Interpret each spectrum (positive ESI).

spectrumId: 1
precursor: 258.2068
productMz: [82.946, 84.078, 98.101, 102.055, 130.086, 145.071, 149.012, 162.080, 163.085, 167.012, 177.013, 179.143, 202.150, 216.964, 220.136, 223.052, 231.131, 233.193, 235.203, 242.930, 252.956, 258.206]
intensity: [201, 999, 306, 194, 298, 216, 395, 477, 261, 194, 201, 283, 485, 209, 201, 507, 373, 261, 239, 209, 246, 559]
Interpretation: Best ion formula, uncertain: C14H28NO3+. A better scan would help confirm this. Much of the strong signal is not assigned to this ion. It comes off at 3.5 min.

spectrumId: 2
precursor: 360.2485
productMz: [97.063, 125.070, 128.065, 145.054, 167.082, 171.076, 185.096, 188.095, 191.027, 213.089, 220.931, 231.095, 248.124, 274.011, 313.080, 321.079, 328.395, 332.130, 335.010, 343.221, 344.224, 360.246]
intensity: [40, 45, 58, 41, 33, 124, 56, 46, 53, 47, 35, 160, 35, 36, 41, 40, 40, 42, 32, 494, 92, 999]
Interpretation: Composition C17H34N3O5+; not identified further. A better scan would help confirm this. It comes off at 2.6 min.
Annotated peaks: 360.246 C17H34N3O5+ precursor; 343.221 C17H31N2O5+ (NH3 lost); 248.124 C9H18N3O5+; 231.095 C9H15N2O5+; 185.096 C13H13O+; 171.076 C7H11N2O3+; 167.082 C8H11N2O2+; 125.070 C6H9N2O+

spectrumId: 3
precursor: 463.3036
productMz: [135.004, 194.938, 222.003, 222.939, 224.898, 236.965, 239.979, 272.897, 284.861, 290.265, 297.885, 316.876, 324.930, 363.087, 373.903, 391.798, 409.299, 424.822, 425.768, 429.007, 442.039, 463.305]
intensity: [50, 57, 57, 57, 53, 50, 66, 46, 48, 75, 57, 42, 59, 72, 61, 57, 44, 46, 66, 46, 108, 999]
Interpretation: Best ion formula, uncertain: C27H43O6+. A better scan would help confirm this. It comes off at 5.5 min.

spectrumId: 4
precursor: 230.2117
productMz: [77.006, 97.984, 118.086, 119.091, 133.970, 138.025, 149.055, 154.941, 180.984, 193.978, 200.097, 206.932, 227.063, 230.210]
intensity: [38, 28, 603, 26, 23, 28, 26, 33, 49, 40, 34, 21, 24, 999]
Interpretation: C13H28NO2+; most likely C13H27NO2 as [M+H]+. No structure assigned. Class: Carboxylic acids and derivatives. It comes off at 2.7 min.
Annotated peaks: 230.210 C13H28NO2+ precursor; 118.086 C5H12NO2+

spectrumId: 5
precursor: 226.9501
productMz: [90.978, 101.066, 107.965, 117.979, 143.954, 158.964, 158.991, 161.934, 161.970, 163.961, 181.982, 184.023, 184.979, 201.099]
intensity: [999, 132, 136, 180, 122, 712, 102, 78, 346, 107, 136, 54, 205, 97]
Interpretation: Reads as inorganic or metal-containing ion. It comes off at 11.9 min.

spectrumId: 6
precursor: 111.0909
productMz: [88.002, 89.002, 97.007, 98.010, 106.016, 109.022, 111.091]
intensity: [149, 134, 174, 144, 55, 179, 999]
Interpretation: Best ion formula, uncertain: C6H11N2+. A better scan would help confirm this. It comes off at 13.5 min.

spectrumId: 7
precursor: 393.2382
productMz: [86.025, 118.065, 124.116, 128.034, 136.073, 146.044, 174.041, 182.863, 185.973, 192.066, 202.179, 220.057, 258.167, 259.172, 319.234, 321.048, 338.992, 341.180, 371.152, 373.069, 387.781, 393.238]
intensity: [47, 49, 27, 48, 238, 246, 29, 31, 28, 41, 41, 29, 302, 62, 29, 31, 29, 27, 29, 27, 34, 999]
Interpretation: By mass alone: 128.034 C5H6NO3+, 118.065 C8H8N+, 86.025 C3H4NO2+. Candidate ion formulas, none certain: C21H33N2O5+, score 0.21. It comes off at 3.0 min.

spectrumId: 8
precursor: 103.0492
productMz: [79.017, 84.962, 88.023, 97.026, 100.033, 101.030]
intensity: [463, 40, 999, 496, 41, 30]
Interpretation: Best ion formula, uncertain: C3H7N2O2+. A better scan would help confirm this. Much of the strong signal is not assigned to this ion. It comes off at 6.2 min.

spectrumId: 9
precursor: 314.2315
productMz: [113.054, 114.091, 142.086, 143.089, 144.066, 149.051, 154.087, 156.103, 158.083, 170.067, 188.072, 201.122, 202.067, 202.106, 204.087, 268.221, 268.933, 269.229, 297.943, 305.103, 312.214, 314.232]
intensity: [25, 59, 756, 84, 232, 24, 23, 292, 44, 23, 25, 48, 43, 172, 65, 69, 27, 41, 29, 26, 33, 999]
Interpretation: Composition C17H32NO4+; not identified further. A better scan would help confirm this. It comes off at 2.8 min.
Annotated peaks: 314.232 C17H32NO4+ precursor; 202.106 C9H16NO4+; 144.066 C6H10NO3+; 142.086 C7H12NO2+; 114.091 C6H12NO+

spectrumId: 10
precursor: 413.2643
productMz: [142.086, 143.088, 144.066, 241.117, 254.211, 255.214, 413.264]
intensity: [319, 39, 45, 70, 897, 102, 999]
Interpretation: Best ion formula, uncertain: C24H38NaO4+. Another ion of the same compound would help confirm this. Much of the strong signal is not assigned to this ion. It comes off at 2.7 min.

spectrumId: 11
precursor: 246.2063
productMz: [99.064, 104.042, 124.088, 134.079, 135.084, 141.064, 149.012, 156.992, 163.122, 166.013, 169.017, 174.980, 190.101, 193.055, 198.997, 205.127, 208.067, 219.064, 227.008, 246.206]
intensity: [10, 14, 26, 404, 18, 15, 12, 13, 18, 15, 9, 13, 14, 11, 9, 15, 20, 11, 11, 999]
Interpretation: Best ion formula, uncertain: C13H28NO3+. It comes off at 2.6 min.

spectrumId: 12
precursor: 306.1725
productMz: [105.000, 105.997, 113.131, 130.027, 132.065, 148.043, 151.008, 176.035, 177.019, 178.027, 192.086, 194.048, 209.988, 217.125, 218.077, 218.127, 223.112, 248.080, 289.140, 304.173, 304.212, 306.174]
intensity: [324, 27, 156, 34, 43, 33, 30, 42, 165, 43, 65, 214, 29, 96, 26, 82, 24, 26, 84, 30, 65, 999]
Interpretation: By mass alone: 132.065 C5H10NO3+, 113.131 C8H17+. It comes off at 2.8 min.

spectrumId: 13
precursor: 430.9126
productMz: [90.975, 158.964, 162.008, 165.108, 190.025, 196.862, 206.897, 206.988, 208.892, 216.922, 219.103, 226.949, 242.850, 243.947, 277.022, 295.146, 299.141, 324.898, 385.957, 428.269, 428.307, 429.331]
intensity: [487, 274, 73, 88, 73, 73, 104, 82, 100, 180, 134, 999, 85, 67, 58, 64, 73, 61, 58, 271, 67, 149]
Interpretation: Reads as inorganic or metal-containing ion. A better scan would help confirm this. It comes off at 13.4 min.

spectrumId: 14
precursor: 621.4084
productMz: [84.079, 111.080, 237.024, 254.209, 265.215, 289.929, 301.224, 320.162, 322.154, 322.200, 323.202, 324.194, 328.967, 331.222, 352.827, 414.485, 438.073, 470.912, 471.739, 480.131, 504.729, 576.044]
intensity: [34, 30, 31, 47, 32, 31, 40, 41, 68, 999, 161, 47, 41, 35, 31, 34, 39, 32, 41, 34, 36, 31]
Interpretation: C32H58N2NaO8+; most likely C16H29NO4 as [2M+Na]+. No structure assigned. Another ion of the same compound would help confirm this. It comes off at 2.8 min.

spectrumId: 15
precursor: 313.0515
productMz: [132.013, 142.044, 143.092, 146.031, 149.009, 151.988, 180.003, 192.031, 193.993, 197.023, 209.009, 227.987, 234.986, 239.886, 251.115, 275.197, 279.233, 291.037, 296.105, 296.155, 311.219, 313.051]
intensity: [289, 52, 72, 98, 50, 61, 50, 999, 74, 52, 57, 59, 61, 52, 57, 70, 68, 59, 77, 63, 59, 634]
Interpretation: [M+H]+ of C9H16N2O6S2; probably CC(NC(CSSCC(N)C(=O)O)C(=O)O)C(=O)O or a near isomer. It comes off at 2.5 min.
Chance of each structure for C9H16N2O6S2 [M+H]+: CC(NC(CSSCC(N)C(=O)O)C(=O)O)C(=O)O (21%); not listed (79%)
Annotated peaks: 313.051 C9H17N2O6S2+ precursor; 197.023 C4H9N2O5S+; 193.993 C5H8NO3S2+; 192.031 C6H10NO4S+

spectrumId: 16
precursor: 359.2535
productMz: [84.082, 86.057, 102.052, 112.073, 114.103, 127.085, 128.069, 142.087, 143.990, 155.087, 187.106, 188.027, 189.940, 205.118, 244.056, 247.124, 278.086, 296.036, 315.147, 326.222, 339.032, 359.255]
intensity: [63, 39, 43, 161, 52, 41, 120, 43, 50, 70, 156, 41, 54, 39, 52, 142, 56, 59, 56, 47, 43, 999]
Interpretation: By mass alone: 142.087 C7H12NO2+, 84.082 C5H10N+. Possible markers: 84.082 (lysine or pipecolate immonium). It comes off at 2.7 min.

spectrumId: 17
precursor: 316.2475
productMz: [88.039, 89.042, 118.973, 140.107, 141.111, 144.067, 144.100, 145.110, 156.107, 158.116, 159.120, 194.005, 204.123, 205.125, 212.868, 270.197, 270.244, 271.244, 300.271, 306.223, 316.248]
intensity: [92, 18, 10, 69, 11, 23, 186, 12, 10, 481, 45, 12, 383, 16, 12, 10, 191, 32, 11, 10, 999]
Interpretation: Composition C17H34NO4+; not identified further. A better scan would help confirm this. It comes off at 3.0 min.
Annotated peaks: 316.248 C17H34NO4+ precursor; 270.244 C16H32NO2+ (CH2O2 lost); 204.123 C9H18NO4+; 144.100 C7H14NO2+; 140.107 C8H14NO+; 88.039 C3H6NO2+

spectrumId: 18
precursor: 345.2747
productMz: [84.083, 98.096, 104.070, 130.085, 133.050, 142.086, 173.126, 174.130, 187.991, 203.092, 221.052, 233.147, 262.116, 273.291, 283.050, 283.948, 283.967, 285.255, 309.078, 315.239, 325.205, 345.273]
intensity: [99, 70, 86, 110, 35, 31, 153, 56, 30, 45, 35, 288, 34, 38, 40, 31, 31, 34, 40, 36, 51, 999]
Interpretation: C18H37N2O4+; most likely C18H36N2O4 as [M+H]+. No structure assigned. It comes off at 2.5 min.
Annotated peaks: 345.273 C18H37N2O4+ precursor; 285.255 C16H33N2O2+ (C2H4O2 lost); 273.291 C16H37N2O+ (C2O3 lost); 233.147 C10H21N2O4+; 142.086 C7H12NO2+; 133.050 C5H9O4+; 130.085 C6H12NO2+; 104.070 C4H10NO2+; 98.096 C6H12N+

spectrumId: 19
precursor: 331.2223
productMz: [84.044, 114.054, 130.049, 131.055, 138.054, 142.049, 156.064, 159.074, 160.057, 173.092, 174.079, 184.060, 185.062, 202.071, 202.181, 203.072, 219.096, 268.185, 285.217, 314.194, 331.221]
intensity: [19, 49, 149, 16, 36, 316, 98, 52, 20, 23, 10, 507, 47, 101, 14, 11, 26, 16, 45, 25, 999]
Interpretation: C16H31N2O5+; most likely C16H30N2O5 as [M+H]+. No structure assigned. It comes off at 2.7 min.
Chance of each structure for C16H30N2O5 [M+H]+: CCCCC(CC)COC(=O)CCNC(CCC(N)=O)C(=O)O (in silico) (10%); CCCCCCCCOC(=O)CCNC(CCC(N)=O)C(=O)O (in silico) (3%); not listed (87%)
Annotated peaks: 331.221 C16H31N2O5+ precursor; 314.194 C16H28NO5+ (NH3 lost); 285.217 C15H29N2O3+ (CH2O2 lost); 219.096 C8H15N2O5+; 202.071 C8H12NO5+; 173.092 C7H13N2O3+; 156.064 C7H10NO3+; 142.049 C6H8NO3+; 138.054 C7H8NO2+; 130.049 C5H8NO3+; 114.054 C5H8NO2+

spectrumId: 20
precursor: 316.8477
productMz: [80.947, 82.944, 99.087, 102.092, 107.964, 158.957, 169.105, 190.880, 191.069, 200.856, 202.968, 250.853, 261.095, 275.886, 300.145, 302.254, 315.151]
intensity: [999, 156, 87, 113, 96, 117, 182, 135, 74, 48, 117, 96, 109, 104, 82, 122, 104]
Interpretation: Reads as inorganic or metal-containing ion. A better scan would help confirm this. It comes off at 12.7 min.

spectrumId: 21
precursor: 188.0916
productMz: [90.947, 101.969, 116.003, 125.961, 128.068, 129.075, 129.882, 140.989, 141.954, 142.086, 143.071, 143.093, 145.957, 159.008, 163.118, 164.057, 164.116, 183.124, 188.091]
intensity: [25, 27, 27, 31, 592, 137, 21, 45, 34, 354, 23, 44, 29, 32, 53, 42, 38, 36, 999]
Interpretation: Composition C8H14NO4+; not identified further. A better scan would help confirm this. It comes off at 2.8 min.

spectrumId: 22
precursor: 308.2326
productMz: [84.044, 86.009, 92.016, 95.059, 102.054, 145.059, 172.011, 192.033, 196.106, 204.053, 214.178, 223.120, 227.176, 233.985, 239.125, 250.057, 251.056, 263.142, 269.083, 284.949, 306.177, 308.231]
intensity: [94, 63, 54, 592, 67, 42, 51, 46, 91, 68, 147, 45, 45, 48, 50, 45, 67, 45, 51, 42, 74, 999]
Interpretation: By mass alone: 102.054 C4H8NO2+, 84.044 C4H6NO+. Possible markers: 84.044 (glutamate or glutamine fragment). It comes off at 2.5 min.

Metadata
Species: Mus musculus
Mass spectrometer: maXis
Dataset: CalTech murine model autism study
MassIVE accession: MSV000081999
